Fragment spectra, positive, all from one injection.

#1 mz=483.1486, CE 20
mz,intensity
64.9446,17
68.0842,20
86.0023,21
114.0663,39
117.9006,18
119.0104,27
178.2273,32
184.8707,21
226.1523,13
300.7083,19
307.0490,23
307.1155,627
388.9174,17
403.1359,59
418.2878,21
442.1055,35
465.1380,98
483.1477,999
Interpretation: Neutral losses: H2O to 465.1380, C6H8O6 to 307.1155. Fragments with one fitting formula: 114.0663 C4H8N3O+. Formula: undetermined. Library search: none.

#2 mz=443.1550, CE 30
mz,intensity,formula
141.0181,70,C6H5O4+
149.0959,41,C10H13O+
159.1168,95,C12H15+
165.0547,57,C9H9O3+
189.0911,81,C12H13O2+
193.0499,45,C10H9O4+
203.1065,158,C13H15O2+
205.1222,41,C13H17O2+
207.1016,474,C12H15O3+
211.0601,74,C10H11O5+
221.0032,40,
221.1176,149,C13H17O3+
231.1013,161,C14H15O3+
249.1121,273,C14H17O4+
267.0970,999,
267.1231,84,C14H19O5+
267.1570,49,
365.1237,63,C18H21O8+ (loss of C2H6O3)
Interpretation: Composition C20H27O11+; not identified further. Estimated probability 1.00.

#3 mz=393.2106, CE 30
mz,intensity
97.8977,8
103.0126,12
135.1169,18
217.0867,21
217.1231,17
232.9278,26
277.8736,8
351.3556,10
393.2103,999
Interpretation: Composition C16H34NaO9+; not identified further. This ion alone may not settle the call.

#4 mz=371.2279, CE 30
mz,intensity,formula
85.0284,43,C4H5O2+
89.0599,999,C4H9O2+
121.1010,42,C9H13+
126.0221,44,
133.0861,385,C6H13O3+
144.9810,60,
151.0755,351,C9H11O2+
159.1169,48,C12H15+
162.9908,42,
177.0910,46,C11H13O2+
189.0908,42,C12H13O2+
195.1013,49,C11H15O3+
229.1224,46,
273.0649,55,
291.0541,44,
302.0016,45,
347.0430,62,
366.0148,45,
Interpretation: [M+H]+ of C16H34O9; probably Octaethylene glycol, OCCOCCOCCOCCOCCOCCOCCOCCO or a near isomer. Estimated probability 0.79.
Possible structures for C16H34O9 [M+H]+ (probability): Octaethylene glycol, OCCOCCOCCOCCOCCOCCOCCOCCO: 0.30; none of these: 0.70

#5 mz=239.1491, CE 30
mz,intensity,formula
55.0544,47,C4H7+
56.9649,114,
73.0286,32,
84.0809,36,
85.0286,59,C4H5O2+
89.0599,999,C4H9O2+
119.0857,121,C9H11+
130.0864,43,
133.0861,116,C6H13O3+
134.0966,509,
140.0490,63,
159.1170,111,
163.0754,70,
170.9966,33,
189.0072,68,
197.1292,67,
233.0850,44,
235.1006,52,
Interpretation: [M+H]+ of C10H22O6; a weak lead is pentaethylene glycol, OCCOCCOCCOCCOCCO or something close to it. Estimated probability 0.57.
Possible structures for C10H22O6 [M+H]+ (probability): pentaethylene glycol, OCCOCCOCCOCCOCCO: 0.43; none of these: 0.57

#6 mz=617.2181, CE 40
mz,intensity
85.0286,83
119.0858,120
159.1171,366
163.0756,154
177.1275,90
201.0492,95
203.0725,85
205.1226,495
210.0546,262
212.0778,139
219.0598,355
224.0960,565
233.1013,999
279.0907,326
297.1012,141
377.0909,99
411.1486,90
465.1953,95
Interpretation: Fragments with one fitting formula: 159.1171 C12H15+, 119.0858 C9H11+, 85.0286 C4H5O2+. Formula: undetermined. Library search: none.

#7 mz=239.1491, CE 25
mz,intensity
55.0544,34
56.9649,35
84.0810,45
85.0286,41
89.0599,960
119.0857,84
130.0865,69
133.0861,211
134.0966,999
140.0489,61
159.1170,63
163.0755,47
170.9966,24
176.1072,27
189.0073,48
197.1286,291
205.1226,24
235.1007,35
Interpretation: Composition C10H23O6+; not identified further. Much of the strong signal is not assigned to this ion.

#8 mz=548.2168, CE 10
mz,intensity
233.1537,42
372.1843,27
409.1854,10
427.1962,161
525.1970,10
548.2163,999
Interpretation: Neutral losses: C6H8O6 to 372.1843. Candidate ion formulas, none certain: C24H38NO11S+ 0.24. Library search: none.

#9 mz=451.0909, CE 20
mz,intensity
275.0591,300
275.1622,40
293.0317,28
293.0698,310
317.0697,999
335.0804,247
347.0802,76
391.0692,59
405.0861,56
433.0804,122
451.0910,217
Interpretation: Neutral losses: H2O to 433.0804, C6H8O6 to 275.0591. Candidate ion formulas, none certain: C21H20KN2O7+ 0.45; C17H23O12S+ 0.34; C20H20ClN2O8+ 0.21. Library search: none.

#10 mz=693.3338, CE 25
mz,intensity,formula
81.0701,27,
93.0700,55,C7H9+
95.0857,30,
107.0858,118,C8H11+
135.1171,708,C10H15+
137.1328,49,C10H17+
141.0185,154,C6H5O4+
153.1276,999,C10H17O+
165.1277,35,
171.1382,67,C10H19O2+
178.2270,56,
247.1336,43,C15H19O3+
265.1436,138,C15H21O4+
275.1287,25,
283.1551,56,C15H23O5+
293.1388,129,C16H21O5+
311.1494,222,C16H23O6+
Interpretation: Best ion formula, uncertain: C32H53O16+. Estimated probability 0.80.

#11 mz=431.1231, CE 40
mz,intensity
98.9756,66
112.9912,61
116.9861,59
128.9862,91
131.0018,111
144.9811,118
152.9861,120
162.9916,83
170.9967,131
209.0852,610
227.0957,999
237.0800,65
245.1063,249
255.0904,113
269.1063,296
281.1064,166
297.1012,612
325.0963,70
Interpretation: Likely metal adduct ion. Estimated probability 0.81.

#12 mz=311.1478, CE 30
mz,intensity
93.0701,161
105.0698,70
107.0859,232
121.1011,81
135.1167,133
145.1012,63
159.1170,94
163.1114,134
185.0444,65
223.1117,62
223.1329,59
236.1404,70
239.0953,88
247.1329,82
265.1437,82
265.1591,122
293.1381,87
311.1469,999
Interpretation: Neutral losses: H2O to 293.1381, CH2O2 + H2O to 247.1329, C6H8O6 to 135.1167. Fragments with one fitting formula: 159.1170 C12H15+, 145.1012 C11H13+, 135.1167 C10H15+, 121.1011 C9H13+, 107.0859 C8H11+, 105.0698 C8H9+, 93.0701 C7H9+. Formula: undetermined. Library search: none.

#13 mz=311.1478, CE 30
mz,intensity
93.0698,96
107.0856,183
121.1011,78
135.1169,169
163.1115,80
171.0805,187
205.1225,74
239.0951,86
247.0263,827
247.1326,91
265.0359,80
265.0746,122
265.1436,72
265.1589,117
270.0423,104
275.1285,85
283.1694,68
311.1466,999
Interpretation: Neutral losses: CH2O2 + H2O to 247.1326. Fragments with one fitting formula: 135.1169 C10H15+, 121.1011 C9H13+, 107.0856 C8H11+, 93.0698 C7H9+. Formula: undetermined. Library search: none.

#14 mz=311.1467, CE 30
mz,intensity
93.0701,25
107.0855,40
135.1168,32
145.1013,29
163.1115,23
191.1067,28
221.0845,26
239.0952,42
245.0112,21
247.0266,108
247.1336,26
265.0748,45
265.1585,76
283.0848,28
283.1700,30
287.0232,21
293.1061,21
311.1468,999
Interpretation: Fragments with one fitting formula: 145.1013 C11H13+, 135.1168 C10H15+, 107.0855 C8H11+, 93.0701 C7H9+. Formula: undetermined. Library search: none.

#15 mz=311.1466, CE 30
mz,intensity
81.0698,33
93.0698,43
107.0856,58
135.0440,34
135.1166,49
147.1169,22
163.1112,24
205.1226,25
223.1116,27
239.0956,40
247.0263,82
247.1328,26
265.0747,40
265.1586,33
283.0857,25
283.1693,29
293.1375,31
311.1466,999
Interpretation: Fragments with one fitting formula: 147.1169 C11H15+, 135.1166 C10H15+, 107.0856 C8H11+, 93.0698 C7H9+, 81.0698 C6H9+. Formula: undetermined. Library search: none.

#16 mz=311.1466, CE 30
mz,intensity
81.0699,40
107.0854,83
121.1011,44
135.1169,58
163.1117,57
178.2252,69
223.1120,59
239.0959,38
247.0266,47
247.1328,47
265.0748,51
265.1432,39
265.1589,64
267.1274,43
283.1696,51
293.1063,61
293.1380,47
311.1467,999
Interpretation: Fragments with one fitting formula: 135.1169 C10H15+, 121.1011 C9H13+, 107.0854 C8H11+, 81.0699 C6H9+. Formula: undetermined. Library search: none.

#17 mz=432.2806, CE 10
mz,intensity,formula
142.9385,125,
173.1231,49,
221.1358,46,
245.8418,48,
391.0376,77,
397.1392,98,
415.2535,999,C18H39O10+ (loss of NH3)
432.2811,568,C18H42NO10+ (precursor)
Interpretation: Best ion formula, uncertain: C18H42NO10+. This scan alone may not settle the call. Estimated probability 0.83.

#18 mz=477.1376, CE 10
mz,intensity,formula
98.0117,7,
151.1122,10,C10H15O+
301.1053,133,C15H18NaO5+
301.1557,13,
301.2015,13,
319.0485,16,
330.3512,12,
353.3818,11,
459.2809,14,
477.1373,999,C21H26NaO11+ (precursor)
Interpretation: C21H26NaO11+; most likely C21H26O11 as [M+Na]+. No structure assigned. This scan alone may not settle the call. Estimated probability 0.83.

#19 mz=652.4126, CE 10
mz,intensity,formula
54.9343,19,
89.0598,48,C4H9O2+
133.0858,73,C6H13O3+
168.8150,19,
177.1123,50,C8H17O4+
214.2514,20,
260.1946,19,
263.7389,18,
309.1909,23,C14H29O7+
328.7740,20,
397.2444,20,
442.5217,21,
461.3341,18,
510.9566,18,
515.1872,21,
572.0341,19,
635.3862,309,C28H59O15+ (loss of NH3)
652.4123,999,C28H62NO15+ (precursor)
Interpretation: [M+NH4]+ of C28H58O15; best candidate, uncertain: HO-PEG14-OH, OCCOCCOCCOCCOCCOCCOCCOCCOCCOCCOCCOCCOCCOCCO. The call may need more than this one scan. Estimated probability 0.55.
Possible structures for C28H58O15 [M+NH4]+ (probability): HO-PEG14-OH, OCCOCCOCCOCCOCCOCCOCCOCCOCCOCCOCCOCCOCCOCCO: 0.55; none of these: 0.45

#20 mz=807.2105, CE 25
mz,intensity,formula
81.1082,24,
142.9384,24,
181.0109,35,
199.0206,105,
221.8253,24,
239.0677,999,C13H12NaO3+
265.8853,24,
355.7881,27,
358.0515,28,
369.8293,23,
381.1411,24,
405.6988,27,
415.0995,375,C19H20NaO9+
415.1294,25,
440.9721,22,
590.2621,23,
602.4127,23,
730.3089,22,
Interpretation: Best ion formula, uncertain: C38H40NaO18+. Estimated probability 0.81.
Possible structures for C19H20O9 [2M+Na]+ (probability): O=C(O)C1OC(OCCC=Cc2cc3ccccc3c(=O)o2)C(O)C(O)C1O: 0.15; CCC=Cc1cc2ccc(OC3OC(C(=O)O)C(O)C(O)C3O)cc2c(=O)o1: 0.10; CCC=Cc1cc2cc(OC3OC(C(=O)O)C(O)C(O)C3O)ccc2c(=O)o1: 0.07; none of these: 0.68

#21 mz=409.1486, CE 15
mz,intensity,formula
110.8895,22,
117.8733,22,
130.8884,21,
137.0595,30,
205.1239,23,
233.0793,93,C11H14NaO4+
233.1154,999,C12H18NaO3+
233.1514,66,C13H22NaO2+
276.7366,23,
308.3293,25,
321.9156,22,
327.1440,32,
368.0225,74,
386.0319,24,
388.8788,22,
389.3603,24,
396.6870,25,
409.1482,717,C18H26NaO9+ (precursor)
Interpretation: C18H26NaO9+; most likely C18H26O9 as [M+Na]+. No structure assigned. This scan alone may not settle the call. Estimated probability 0.80.

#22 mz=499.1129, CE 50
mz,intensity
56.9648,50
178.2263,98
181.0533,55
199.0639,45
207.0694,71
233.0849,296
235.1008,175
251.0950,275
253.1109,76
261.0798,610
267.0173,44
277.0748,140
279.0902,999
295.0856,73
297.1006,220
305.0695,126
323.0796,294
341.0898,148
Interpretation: Neutral losses: C6H8O6 to 323.0796. Candidate ion formulas, none certain: C18H27O14S+ 0.43. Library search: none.

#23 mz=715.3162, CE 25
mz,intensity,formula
193.1205,166,C10H18NaO2+
199.0214,23,
265.1292,42,C11H21O7+
281.1245,29,
309.1190,32,
369.0689,37,
369.1530,999,C16H26NaO8+
387.1508,171,C14H27O12+
539.2733,31,
Interpretation: Best ion formula, uncertain: C32H52NaO16+. Estimated probability 0.57.

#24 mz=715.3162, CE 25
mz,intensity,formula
98.9484,36,
105.8485,22,
115.1507,30,
121.1542,33,
193.1203,99,C10H18NaO2+
224.9691,26,
339.9794,27,
369.0699,67,
369.1533,999,C16H26NaO8+
371.6839,30,
387.1505,284,C14H27O12+
401.0858,32,
430.0612,31,
435.4767,28,
464.1199,27,
Interpretation: Best ion formula, uncertain: C32H52NaO16+. Estimated probability 0.57.

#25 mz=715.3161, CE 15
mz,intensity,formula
369.1527,999,C16H26NaO8+
387.1508,40,
539.2719,35,
Interpretation: Best ion formula, uncertain: C32H52NaO16+. This scan alone may not settle the call. Estimated probability 0.78.

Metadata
Source given for the study: Homo sapiens
Study: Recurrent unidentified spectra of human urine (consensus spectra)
